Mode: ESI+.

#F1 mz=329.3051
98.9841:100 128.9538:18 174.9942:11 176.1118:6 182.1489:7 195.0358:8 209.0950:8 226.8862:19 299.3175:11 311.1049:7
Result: Ion formula probably C20H41O3+. This scan alone may not settle the call. Some main peaks are unassigned, so the spectrum may be mixed. Elutes at 31.9 min.

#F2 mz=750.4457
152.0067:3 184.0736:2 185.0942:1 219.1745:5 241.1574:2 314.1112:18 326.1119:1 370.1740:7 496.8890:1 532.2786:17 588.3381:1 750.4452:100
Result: Ion C44H61N3NaO6+, likely [M+Na]+ of C44H61N3O6; structure open. Estimated probability 0.86. Elutes at 32.0 min.
Fragment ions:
  152.0067 C3H3N3NaO3+
  184.0736 C10H11NNaO+
  185.0942 C11H14NaO+
  219.1745 C15H23O+
  314.1112 C14H17N3NaO4+
  370.1740 C18H25N3NaO4+
  750.4452 precursor
Chance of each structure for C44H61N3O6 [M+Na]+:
  CC(C)(C)c1cc(Cn2c(=O)n(Cc3cc(C(C)(C)C)c(O)c(C(C)(C)C)c3)c(=O)n(Cc3cc(C(C)(C)C)c(O)c(C(C)(C)C)c3)c2=O)ccc1O: 0.24
  CCCCc1cc(O)ccc1Cn1c(=O)n(Cc2cc(CCCC)c(O)c(CCCC)c2)c(=O)n(Cc2cc(CCCC)c(O)c(CCCC)c2)c1=O: 0.03
  something else: 0.73

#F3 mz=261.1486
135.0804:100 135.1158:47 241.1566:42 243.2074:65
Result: Ion formula probably C16H21O3+. Elutes at 32.4 min.

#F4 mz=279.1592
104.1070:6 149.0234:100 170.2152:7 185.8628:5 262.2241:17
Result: Ion C16H23O4+, likely [M+H]+ of C16H22O4; structure open. Class: Benzene and substituted derivatives. Estimated probability 0.77. Elutes at 32.5 min.
Fragment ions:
  149.0234 C8H5O3+
Chance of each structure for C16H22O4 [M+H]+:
  Diisobutyl phthalate, CC(C)COC(=O)c1ccccc1C(=O)OCC(C)C: 0.27
  Octyl hydrogen phthalate, CCCCCCCCOC(=O)c1ccccc1C(=O)O: 0.06
  Dibutyl phthalate, CCCCOC(=O)c1ccccc1C(=O)OCCCC: 0.05
  something else: 0.62

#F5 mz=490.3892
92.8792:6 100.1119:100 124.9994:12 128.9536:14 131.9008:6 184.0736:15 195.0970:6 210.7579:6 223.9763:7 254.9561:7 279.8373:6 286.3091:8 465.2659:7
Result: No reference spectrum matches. Ranked ion formulas (unconfirmed): C30H52NO4+, score 0.30. Small ions: 100.1119 C6H14N+. Elutes at 32.5 min.

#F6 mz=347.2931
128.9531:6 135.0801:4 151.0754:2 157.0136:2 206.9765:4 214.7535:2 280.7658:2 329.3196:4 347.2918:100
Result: Ion formula probably C21H40NaO2+. This ion alone may not settle the call. Elutes at 32.7 min.

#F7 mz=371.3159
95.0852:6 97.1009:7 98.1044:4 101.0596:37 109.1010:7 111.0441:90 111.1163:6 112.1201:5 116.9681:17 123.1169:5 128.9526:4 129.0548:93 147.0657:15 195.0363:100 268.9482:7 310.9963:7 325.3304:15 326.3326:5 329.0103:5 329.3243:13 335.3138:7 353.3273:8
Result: Ion formula C22H43O4+; adduct and structure open. Class: Fatty Acyls. Estimated probability 0.98. Elutes at 33.2 min.
Fragment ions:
  95.0852 C7H11+
  97.1009 C7H13+
  101.0596 C5H9O2+
  109.1010 C8H13+
  111.0441 C6H7O2+
  111.1163 C8H15+
  123.1169 C9H15+
  129.0548 C6H9O3+
  147.0657 C6H11O4+

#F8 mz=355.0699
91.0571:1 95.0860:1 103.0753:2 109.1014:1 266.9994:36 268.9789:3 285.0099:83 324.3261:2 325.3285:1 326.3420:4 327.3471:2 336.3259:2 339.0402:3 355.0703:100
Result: Reads as siloxane background ion. Estimated probability 0.95. Elutes at 34.0 min.

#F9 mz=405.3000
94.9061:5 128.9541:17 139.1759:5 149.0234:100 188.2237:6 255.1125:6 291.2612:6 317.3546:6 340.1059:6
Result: Ion formula probably C25H41O4+. Class: Benzene and substituted derivatives. This scan alone may not settle the call. Estimated probability 0.73. Elutes at 34.2 min.
Fragment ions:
  149.0234 C8H5O3+

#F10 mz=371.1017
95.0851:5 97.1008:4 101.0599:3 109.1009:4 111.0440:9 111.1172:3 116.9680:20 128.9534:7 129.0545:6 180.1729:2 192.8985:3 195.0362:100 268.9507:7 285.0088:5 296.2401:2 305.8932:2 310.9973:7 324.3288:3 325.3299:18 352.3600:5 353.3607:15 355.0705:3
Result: Reads as siloxane background ion. This scan alone may not settle the call. Estimated probability 0.93. Elutes at 34.3 min.

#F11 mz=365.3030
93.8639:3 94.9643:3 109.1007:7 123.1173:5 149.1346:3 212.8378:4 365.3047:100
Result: Ion formula probably C23H41O3+. This scan alone may not settle the call. Elutes at 34.5 min.

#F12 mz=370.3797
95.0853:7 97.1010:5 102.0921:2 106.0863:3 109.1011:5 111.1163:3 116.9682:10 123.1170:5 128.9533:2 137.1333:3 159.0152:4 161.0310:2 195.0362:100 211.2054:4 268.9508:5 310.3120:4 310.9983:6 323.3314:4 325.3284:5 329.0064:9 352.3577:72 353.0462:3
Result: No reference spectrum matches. Formula: undetermined. Small ions: 109.1011 C8H13+, 97.1010 C7H13+, 95.0853 C7H11+. Elutes at 35.0 min.

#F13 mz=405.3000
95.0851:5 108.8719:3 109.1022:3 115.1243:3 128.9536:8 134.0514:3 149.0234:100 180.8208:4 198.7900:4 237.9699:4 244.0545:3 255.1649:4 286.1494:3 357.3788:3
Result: Ion formula probably C25H41O4+. Class: Benzene and substituted derivatives. This scan alone may not settle the call. Estimated probability 0.73. Elutes at 35.1 min.
Fragment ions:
  95.0851 C7H11+
  149.0234 C8H5O3+

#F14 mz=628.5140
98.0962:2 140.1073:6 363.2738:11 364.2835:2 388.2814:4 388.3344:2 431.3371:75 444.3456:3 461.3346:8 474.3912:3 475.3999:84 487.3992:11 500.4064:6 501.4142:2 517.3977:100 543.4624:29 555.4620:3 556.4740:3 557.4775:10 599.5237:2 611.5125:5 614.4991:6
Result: Reads as inorganic or metal-containing ion. This scan alone may not settle the call. Estimated probability 0.78. Elutes at 35.2 min.

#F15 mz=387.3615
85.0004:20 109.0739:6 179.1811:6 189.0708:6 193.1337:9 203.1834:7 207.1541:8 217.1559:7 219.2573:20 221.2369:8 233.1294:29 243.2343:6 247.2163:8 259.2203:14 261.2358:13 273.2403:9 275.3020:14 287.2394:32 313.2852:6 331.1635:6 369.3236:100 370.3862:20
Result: Ion formula C27H47O+; adduct and structure open. This scan alone may not settle the call. Some main peaks are unassigned, so the spectrum may be mixed. Elutes at 35.3 min.

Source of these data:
Organism or sample type: Homo sapiens
Mass spectrometer: LTQ Orbitrap Velos
Sample metadata: treatment: MERS-CoV delta4b mutant infection; method: lipidomics, positive mode; material: Calu-3 2B4 cells; time: 7 hours
Study: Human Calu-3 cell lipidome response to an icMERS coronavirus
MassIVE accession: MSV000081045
